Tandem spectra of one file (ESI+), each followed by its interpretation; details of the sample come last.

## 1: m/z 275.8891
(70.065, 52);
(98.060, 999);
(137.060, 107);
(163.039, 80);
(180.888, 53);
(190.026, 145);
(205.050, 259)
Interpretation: Fragments with one fitting formula: 70.065 C4H8N+. RT = 415 s

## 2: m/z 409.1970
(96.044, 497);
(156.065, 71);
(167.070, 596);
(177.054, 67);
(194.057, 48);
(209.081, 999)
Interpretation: Fragments with one fitting formula: 167.070 C9H11O3+, 156.065 C7H10NO3+, 96.044 C5H6NO+. Ranked ion formulas (unconfirmed): C20H29N2O7+ 0.59. The first would be C20H28N2O7 as [M+H]+. RT = 430 s

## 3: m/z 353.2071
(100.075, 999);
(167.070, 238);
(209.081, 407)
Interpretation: Ion C18H29N2O5+, likely [M+H]+ of C18H28N2O5; structure open. RT = 422 s

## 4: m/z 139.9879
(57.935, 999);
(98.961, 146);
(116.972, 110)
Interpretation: Reads as inorganic or metal-containing ion. RT = 429 s

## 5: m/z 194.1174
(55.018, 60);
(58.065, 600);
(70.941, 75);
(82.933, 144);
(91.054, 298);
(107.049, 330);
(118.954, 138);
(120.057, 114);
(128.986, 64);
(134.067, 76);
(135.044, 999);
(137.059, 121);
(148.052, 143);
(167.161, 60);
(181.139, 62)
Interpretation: Precursor loses C3H9N to 135.044. Tentatively (4-carboxyphenyl)methyl-trimethylazanium, C[N+](C)(C)Cc1ccc(C(=O)O)cc1 or a related isomer (C11H16NO2, [M]+). RT = 419 s.
Ranked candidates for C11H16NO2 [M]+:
  (4-carboxyphenyl)methyl-trimethylazanium, C[N+](C)(C)Cc1ccc(C(=O)O)cc1 0.44
  (3-carboxyphenyl)methyl-trimethylazanium, C[N+](C)(C)Cc1cccc(C(=O)O)c1 0.06
  other 0.50

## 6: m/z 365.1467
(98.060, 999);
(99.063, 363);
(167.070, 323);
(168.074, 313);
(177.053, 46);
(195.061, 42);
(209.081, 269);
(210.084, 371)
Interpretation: Fragments with one fitting formula: 167.070 C9H11O3+, 98.060 C5H8NO+. RT = 420 s

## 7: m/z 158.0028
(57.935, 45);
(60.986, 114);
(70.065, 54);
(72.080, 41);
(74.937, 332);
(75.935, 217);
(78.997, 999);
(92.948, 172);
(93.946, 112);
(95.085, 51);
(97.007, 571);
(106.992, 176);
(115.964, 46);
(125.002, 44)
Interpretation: No confident match or formula. RT = 422 s

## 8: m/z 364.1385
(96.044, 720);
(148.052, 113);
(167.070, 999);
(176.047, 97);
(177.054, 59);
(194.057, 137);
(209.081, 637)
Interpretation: Fragments with one fitting formula: 167.070 C9H11O3+, 96.044 C5H6NO+. Ranked ion formulas (unconfirmed): C18H22NO7+ 0.72. RT = 430 s

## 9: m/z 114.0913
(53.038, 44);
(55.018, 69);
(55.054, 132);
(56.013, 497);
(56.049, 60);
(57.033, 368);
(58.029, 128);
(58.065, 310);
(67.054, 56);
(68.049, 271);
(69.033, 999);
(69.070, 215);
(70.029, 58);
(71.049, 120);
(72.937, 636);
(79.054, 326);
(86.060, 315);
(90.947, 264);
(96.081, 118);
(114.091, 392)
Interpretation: Precursor loses C2H4 to 86.060, H2O + NH3 to 79.054, C2H7N to 69.033, C2H6O to 68.049. Ion C6H12NO+, likely [M+H]+ of C6H11NO; structure open. RT = 418 s.
Ranked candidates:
  Caprolactam, OC1=NCCCCC1 as [M+H]+ 0.18
  1-imino-4-methylpentan-2-one, CC(C)CC(=O)C=N as [M+H]+ 0.04
  Aminocaproic acid, NCCCCCC(=O)O as [M+H-H2O]+ 0.03
  other 0.75

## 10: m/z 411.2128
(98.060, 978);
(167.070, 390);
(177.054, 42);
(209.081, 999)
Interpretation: Fragments with one fitting formula: 167.070 C9H11O3+, 98.060 C5H8NO+. Ranked ion formulas (unconfirmed): C20H31N2O7+ 0.66. RT = 421 s

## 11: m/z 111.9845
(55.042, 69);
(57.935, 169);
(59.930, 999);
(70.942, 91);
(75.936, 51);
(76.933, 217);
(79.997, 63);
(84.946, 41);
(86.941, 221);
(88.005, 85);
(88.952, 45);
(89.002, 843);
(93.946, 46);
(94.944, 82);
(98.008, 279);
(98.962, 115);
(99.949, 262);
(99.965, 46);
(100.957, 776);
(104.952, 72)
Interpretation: Reads as inorganic or metal-containing ion. RT = 423 s

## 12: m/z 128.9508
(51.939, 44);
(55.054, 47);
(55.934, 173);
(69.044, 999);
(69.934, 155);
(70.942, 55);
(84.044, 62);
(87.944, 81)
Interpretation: Best ion formula, uncertain: C2H3Cl2O2+. The call may need more than this one scan. Some main peaks are unassigned, so the spectrum may be mixed. RT = 423 s

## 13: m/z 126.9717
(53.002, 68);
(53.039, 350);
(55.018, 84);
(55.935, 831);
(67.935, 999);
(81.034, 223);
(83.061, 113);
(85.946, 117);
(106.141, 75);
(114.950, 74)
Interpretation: Likely iron adduct ion: FeC3H5NO+. RT = 426 s

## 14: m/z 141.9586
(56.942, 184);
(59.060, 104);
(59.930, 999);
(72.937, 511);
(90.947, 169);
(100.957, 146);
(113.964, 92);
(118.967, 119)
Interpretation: Reads as inorganic or metal-containing ion. RT = 416 s

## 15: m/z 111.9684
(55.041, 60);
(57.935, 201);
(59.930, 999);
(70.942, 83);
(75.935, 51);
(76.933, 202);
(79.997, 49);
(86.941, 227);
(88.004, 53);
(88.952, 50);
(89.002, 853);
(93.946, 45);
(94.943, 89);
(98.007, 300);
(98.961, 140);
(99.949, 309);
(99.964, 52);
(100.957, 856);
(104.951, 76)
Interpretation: Reads as inorganic or metal-containing ion. RT = 424 s

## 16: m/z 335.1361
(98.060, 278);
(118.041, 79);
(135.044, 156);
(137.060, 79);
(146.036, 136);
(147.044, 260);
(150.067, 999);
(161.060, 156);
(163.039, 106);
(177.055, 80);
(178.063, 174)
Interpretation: Fragments with one fitting formula: 137.060 C8H9O2+, 98.060 C5H8NO+. Ranked ion formulas (unconfirmed): C15H19N4O5+ 0.10. RT = 428 s

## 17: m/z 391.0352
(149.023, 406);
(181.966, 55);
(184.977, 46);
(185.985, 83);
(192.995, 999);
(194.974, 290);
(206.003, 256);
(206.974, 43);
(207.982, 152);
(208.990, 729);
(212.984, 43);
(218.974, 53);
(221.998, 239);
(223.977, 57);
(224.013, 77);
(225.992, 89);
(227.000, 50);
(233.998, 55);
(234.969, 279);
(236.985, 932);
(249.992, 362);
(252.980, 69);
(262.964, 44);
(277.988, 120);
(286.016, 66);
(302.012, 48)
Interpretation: Reads as metal adduct ion. RT = 417 s

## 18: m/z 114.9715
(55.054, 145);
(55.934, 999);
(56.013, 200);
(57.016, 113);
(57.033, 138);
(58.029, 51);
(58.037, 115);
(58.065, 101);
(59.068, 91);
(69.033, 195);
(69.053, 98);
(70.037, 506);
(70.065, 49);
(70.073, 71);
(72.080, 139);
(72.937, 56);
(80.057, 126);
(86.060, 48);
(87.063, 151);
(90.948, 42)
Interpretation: Likely iron adduct ion: FeC2H5NO+. This scan alone may not settle the call. RT = 415 s

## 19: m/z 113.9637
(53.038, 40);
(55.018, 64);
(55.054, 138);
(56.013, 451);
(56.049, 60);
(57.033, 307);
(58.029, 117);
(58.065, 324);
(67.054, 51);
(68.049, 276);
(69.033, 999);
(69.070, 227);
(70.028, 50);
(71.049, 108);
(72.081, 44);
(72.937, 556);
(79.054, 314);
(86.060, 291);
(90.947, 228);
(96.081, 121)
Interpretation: Likely iron adduct ion: FeC2H4NO+. This scan alone may not settle the call. RT = 418 s

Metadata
Sample origin: Piper
Mass spectrometer: Orbitrap ID-X
Preparation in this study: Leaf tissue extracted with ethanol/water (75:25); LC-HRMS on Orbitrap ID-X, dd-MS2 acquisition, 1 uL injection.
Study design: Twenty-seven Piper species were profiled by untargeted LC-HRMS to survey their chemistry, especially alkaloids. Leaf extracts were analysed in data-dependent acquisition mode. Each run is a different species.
Run details: material: leaf; extract: ethanol/water 75:25; method: LC-HRMS Orbitrap ID-X, dd-MS2, 1 uL injection
Dataset: Piper Plants LC-HRMS Screening
Accession: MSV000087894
